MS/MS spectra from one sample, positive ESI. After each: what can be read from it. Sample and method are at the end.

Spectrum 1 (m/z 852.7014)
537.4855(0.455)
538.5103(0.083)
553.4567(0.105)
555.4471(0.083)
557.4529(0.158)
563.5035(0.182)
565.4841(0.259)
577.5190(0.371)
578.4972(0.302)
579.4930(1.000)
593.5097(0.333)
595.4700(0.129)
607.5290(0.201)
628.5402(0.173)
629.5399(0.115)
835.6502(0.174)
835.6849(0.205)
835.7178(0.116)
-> Tentative composition C54H94NO6+. Estimated probability 0.74. Eluted at 560 s.
Fragment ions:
m/z 537.4855 C34H65O4+
m/z 557.4529 C36H61O4+
m/z 563.5035 C36H67O4+
m/z 565.4841 C35H65O5+
m/z 577.5190 C37H69O4+
m/z 578.4972 C39H64NO2+
m/z 593.5097 C37H69O5+
m/z 595.4700 C39H63O4+
m/z 607.5290 C38H71O5+
m/z 628.5402 C41H72O4+•
m/z 629.5399 C40H71NO4+•
m/z 835.6849 C54H91O6+ (loss of NH3)

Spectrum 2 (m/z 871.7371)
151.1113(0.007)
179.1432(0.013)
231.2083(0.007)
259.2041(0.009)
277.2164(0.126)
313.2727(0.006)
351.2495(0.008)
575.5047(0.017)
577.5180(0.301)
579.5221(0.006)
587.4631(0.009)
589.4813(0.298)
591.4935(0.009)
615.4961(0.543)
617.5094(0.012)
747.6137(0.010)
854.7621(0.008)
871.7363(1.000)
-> Tentative composition C55H99O7+. Eluted at 560 s.
Fragment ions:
m/z 277.2164 C18H29O2+
m/z 577.5180 C37H69O4+
m/z 589.4813 C37H65O5+
m/z 615.4961 C39H67O5+
m/z 871.7363 C55H99O7+ (precursor)

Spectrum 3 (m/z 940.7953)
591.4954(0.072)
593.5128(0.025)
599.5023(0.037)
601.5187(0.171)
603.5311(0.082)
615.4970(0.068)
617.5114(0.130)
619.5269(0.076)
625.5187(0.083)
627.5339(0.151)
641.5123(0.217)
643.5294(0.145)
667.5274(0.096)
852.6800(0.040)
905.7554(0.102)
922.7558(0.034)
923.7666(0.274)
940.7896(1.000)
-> Tentative composition C59H106NO7+. Eluted at 560 s.
Fragment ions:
m/z 591.4954 C37H67O5+
m/z 593.5128 C37H69O5+
m/z 599.5023 C39H67O4+
m/z 601.5187 C39H69O4+
m/z 603.5311 C39H71O4+
m/z 615.4970 C39H67O5+
m/z 617.5114 C39H69O5+
m/z 619.5269 C39H71O5+
m/z 625.5187 C41H69O4+
m/z 627.5339 C41H71O4+
m/z 641.5123 C41H69O5+
m/z 643.5294 C41H71O5+
m/z 667.5274 C43H71O5+
m/z 852.6800 C54H92O7+•
m/z 905.7554 C59H101O6+ (loss of H2O + NH3)
m/z 922.7558 C59H102O7+•
m/z 923.7666 C59H103O7+ (loss of NH3)
m/z 940.7896 C59H106NO7+ (precursor)

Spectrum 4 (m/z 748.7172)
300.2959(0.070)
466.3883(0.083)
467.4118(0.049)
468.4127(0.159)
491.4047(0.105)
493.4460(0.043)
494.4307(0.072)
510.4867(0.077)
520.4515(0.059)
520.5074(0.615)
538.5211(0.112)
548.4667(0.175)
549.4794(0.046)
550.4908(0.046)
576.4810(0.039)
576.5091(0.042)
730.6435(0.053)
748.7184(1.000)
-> Tentative formulas, best first: C48H94NO4+ (60% of fragment height). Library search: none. Eluted at 564 s.

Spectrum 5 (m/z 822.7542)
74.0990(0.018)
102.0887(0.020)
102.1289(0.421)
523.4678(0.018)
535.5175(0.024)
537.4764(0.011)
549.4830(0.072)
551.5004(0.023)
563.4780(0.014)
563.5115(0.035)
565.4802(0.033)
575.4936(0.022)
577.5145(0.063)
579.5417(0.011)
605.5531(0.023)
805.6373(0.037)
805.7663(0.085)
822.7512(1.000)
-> Tentative composition C51H100NO6+. Estimated probability 0.74. Eluted at 565 s.
Fragment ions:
m/z 551.5004 C35H67O4+
m/z 565.4802 C35H65O5+
m/z 605.5531 C39H73O4+
m/z 822.7512 C51H100NO6+ (precursor)

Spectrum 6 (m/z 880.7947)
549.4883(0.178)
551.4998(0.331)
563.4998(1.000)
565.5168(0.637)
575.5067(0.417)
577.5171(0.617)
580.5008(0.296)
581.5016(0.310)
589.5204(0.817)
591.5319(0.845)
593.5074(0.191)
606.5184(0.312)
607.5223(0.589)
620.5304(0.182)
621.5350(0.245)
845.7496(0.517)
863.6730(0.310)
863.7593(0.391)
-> Tentative composition C54H106NO7+. Eluted at 565 s.

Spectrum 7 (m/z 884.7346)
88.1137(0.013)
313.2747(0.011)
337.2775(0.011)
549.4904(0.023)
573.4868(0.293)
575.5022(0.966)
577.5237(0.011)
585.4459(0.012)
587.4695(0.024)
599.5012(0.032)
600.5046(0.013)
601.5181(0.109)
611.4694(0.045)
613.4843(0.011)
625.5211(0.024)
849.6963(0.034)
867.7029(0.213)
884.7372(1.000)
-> Tentative composition C55H98NO7+. Eluted at 565 s.
Fragment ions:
m/z 573.4868 C37H65O4+
m/z 575.5022 C37H67O4+
m/z 601.5181 C39H69O4+
m/z 611.4694 C39H63O5+
m/z 867.7029 C55H95O7+ (loss of NH3)
m/z 884.7372 C55H98NO7+ (precursor)

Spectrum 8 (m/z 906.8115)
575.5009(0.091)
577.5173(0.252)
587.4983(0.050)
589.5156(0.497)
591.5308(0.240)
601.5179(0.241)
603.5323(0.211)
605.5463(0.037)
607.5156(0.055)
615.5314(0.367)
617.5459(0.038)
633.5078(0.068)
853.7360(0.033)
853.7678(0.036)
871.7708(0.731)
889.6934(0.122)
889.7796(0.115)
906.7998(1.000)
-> Tentative composition C56H108NO7+. Eluted at 565 s.
Fragment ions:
m/z 575.5009 C37H67O4+
m/z 577.5173 C37H69O4+
m/z 589.5156 C38H69O4+
m/z 591.5308 C38H71O4+
m/z 603.5323 C39H71O4+
m/z 605.5463 C39H73O4+
m/z 617.5459 C40H73O4+
m/z 853.7678 C56H101O5+ (loss of 2 H2O + NH3)
m/z 871.7708 C56H103O6+ (loss of H2O + NH3)
m/z 889.7796 C56H105O7+ (loss of NH3)

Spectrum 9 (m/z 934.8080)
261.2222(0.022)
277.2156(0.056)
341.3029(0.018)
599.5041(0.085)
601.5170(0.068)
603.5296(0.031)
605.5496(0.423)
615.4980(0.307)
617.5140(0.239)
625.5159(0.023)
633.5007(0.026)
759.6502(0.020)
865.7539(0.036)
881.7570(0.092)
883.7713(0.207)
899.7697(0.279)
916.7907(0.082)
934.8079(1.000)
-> Tentative composition C57H108NO8+. Eluted at 566 s.
Fragment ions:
m/z 261.2222 C18H29O+
m/z 277.2156 C18H29O2+
m/z 341.3029 C21H41O3+
m/z 601.5170 C39H69O4+
m/z 605.5496 C39H73O4+
m/z 617.5140 C39H69O5+
m/z 759.6502 C48H87O6+
m/z 865.7539 C53H101O8+ (loss of C4H7N)
m/z 881.7570 C57H101O6+ (loss of 2 H2O + NH3)
m/z 899.7697 C57H103O7+ (loss of H2O + NH3)
m/z 916.7907 C57H106NO7+ (loss of H2O)
m/z 934.8079 C57H108NO8+ (precursor)

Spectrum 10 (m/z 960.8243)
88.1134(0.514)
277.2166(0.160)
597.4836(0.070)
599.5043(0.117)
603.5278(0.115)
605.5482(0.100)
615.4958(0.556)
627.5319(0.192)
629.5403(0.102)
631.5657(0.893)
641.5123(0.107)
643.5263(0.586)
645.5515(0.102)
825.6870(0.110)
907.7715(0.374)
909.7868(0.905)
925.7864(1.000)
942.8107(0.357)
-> Tentative composition C59H110NO8+. Likely class: Glycerolipids. Estimated probability 0.87. Eluted at 566 s.
Fragment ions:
m/z 277.2166 C18H29O2+
m/z 599.5043 C39H67O4+
m/z 605.5482 C39H73O4+
m/z 615.4958 C39H67O5+
m/z 627.5319 C41H71O4+
m/z 629.5403 C40H71NO4+•
m/z 631.5657 C41H75O4+
m/z 643.5263 C41H71O5+
m/z 907.7715 C59H103O6+ (loss of 2 H2O + NH3)
m/z 925.7864 C59H105O7+ (loss of H2O + NH3)
m/z 942.8107 C59H108NO7+ (loss of H2O)

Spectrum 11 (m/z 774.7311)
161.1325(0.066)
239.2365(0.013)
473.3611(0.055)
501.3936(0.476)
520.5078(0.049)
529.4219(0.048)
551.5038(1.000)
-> Tentative composition C50H96NO4+. A better scan would help confirm this. Estimated probability 0.69. Eluted at 566 s.
Fragment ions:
m/z 161.1325 C12H17+
m/z 520.5078 C34H66NO2+
m/z 551.5038 C35H67O4+

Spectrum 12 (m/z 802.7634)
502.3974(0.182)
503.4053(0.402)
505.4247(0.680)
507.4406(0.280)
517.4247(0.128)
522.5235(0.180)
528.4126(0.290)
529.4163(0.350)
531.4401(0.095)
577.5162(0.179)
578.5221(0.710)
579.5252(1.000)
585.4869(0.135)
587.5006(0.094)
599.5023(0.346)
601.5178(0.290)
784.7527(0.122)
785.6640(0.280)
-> Neutral losses: H2O to 784.7527. Formula: undetermined. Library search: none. Eluted at 567 s.

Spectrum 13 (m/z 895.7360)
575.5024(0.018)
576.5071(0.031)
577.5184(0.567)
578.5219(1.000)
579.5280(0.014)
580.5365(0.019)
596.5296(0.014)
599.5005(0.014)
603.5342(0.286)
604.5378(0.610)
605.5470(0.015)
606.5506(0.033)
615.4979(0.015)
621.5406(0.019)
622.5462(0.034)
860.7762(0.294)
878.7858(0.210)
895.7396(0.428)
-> Tentative composition C55H100NaO7+. Eluted at 568 s.

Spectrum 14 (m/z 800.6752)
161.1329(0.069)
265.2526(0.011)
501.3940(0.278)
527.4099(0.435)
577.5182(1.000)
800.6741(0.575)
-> Tentative composition C50H90NO6+. Eluted at 570 s.
Fragment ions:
m/z 161.1329 C12H17+
m/z 501.3940 C32H53O4+
m/z 527.4099 C34H55O4+
m/z 577.5182 C37H69O4+
m/z 800.6741 C50H90NO6+ (precursor)

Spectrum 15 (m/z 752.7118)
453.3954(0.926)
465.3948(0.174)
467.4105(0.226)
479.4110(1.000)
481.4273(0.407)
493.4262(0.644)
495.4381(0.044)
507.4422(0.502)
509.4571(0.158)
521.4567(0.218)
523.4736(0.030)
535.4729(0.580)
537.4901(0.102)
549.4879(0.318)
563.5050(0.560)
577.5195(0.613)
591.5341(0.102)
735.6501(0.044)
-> The ion is C47H94NO5+. Some main peaks are unassigned, so the spectrum may be mixed. Eluted at 572 s.

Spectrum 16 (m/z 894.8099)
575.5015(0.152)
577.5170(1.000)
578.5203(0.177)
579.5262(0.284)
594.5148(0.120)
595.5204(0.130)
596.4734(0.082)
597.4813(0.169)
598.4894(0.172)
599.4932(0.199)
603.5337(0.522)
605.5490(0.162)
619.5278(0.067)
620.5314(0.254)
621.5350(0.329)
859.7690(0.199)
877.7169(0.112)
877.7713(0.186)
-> Tentative composition C55H108NO7+. Likely class: Glycerolipids. Estimated probability 0.77. Eluted at 573 s.
Fragment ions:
m/z 577.5170 C37H69O4+
m/z 605.5490 C39H73O4+
m/z 621.5350 C38H71NO5+•
m/z 859.7690 C55H103O6+ (loss of H2O + NH3)

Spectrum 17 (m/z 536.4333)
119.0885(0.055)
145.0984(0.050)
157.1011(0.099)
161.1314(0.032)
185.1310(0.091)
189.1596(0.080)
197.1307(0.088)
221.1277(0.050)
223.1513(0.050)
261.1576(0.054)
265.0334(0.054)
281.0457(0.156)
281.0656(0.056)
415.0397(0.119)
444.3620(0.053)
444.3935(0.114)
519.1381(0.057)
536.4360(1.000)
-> Small ions: 157.1011 C12H13+. Formula: undetermined. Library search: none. Eluted at 574 s.

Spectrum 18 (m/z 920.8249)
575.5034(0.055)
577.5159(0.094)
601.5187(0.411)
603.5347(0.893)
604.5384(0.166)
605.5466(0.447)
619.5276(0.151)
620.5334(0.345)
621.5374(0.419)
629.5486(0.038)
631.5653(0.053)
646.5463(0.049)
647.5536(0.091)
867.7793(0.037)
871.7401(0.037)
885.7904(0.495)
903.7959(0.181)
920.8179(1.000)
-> Neutral losses: H2O + NH3 to 885.7904. Formula: undetermined. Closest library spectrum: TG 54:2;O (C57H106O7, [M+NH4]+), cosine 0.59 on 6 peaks; too weak to name it. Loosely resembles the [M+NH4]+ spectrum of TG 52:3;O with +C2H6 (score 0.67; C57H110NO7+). Eluted at 575 s.

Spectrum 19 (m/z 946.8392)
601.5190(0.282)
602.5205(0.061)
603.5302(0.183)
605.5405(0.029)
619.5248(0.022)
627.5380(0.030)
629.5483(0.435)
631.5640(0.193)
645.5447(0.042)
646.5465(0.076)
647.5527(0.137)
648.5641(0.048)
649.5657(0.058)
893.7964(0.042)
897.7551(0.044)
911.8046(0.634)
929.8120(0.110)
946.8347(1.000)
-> Neutral losses: NH3 to 929.8120, H2O + NH3 to 911.8046. Formula: undetermined. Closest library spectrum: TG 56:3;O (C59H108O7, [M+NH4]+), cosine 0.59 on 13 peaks; too weak to name it. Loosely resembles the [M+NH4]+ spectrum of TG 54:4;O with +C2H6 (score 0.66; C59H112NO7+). Eluted at 576 s.

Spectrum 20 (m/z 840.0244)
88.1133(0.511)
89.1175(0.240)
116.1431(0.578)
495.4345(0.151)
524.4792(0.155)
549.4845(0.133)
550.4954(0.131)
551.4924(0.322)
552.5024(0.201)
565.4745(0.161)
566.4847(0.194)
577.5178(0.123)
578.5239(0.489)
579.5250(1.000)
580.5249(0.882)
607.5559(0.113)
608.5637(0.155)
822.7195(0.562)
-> Small ions: 116.1431 C7H18N+, 88.1133 C5H14N+. Formula: undetermined. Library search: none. Eluted at 580 s.

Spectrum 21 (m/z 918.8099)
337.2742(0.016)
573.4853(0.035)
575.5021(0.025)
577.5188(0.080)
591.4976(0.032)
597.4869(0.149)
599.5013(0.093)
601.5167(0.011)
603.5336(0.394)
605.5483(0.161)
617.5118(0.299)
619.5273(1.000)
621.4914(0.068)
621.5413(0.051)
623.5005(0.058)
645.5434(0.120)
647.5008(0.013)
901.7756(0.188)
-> Tentative composition C57H108NO7+. Eluted at 581 s.
Fragment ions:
m/z 577.5188 C37H69O4+
m/z 603.5336 C39H71O4+
m/z 605.5483 C39H73O4+
m/z 617.5118 C39H69O5+
m/z 619.5273 C39H71O5+
m/z 621.5413 C39H73O5+
m/z 645.5434 C41H73O5+

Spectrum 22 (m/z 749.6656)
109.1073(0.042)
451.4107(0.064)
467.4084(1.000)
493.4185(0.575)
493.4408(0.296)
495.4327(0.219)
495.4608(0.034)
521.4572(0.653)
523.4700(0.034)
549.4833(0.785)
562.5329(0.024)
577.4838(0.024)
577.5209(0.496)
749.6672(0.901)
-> Tentative composition C47H89O6+. This ion alone may not settle the call. Estimated probability 0.62. Eluted at 582 s.
Fragment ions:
m/z 467.4084 C29H55O4+
m/z 521.4572 C33H61O4+
m/z 577.5209 C37H69O4+
m/z 749.6672 C47H89O6+ (precursor)

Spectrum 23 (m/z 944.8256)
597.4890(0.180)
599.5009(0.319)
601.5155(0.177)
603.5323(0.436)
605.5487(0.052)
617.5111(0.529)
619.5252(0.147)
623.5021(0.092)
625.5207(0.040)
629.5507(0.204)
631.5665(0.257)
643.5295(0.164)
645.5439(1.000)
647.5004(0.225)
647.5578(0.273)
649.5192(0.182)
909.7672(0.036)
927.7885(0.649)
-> C59H110NO7+; most likely C59H106O7 as [M+NH4]+. No structure assigned. Estimated probability 0.93. Eluted at 584 s.
Fragment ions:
m/z 599.5009 C39H67O4+
m/z 601.5155 C39H69O4+
m/z 603.5323 C39H71O4+
m/z 605.5487 C39H73O4+
m/z 617.5111 C39H69O5+
m/z 619.5252 C39H71O5+
m/z 629.5507 C41H73O4+
m/z 631.5665 C41H75O4+
m/z 643.5295 C41H71O5+
m/z 645.5439 C41H73O5+
m/z 647.5578 C41H75O5+

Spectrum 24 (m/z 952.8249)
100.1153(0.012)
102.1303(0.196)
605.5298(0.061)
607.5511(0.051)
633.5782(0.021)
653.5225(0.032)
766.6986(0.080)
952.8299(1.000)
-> Tentative composition C61H110NO6+. A better scan would help confirm this. Eluted at 584 s.

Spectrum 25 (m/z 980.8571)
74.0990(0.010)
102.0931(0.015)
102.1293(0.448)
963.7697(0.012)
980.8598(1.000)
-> Tentative composition C63H114NO6+. A better scan would help confirm this. Eluted at 599 s.

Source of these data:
Sample origin: Homo sapiens
Run details: treatment: vehicle control (untreated); method: positive ion mode; material: white adipose tissue
Project: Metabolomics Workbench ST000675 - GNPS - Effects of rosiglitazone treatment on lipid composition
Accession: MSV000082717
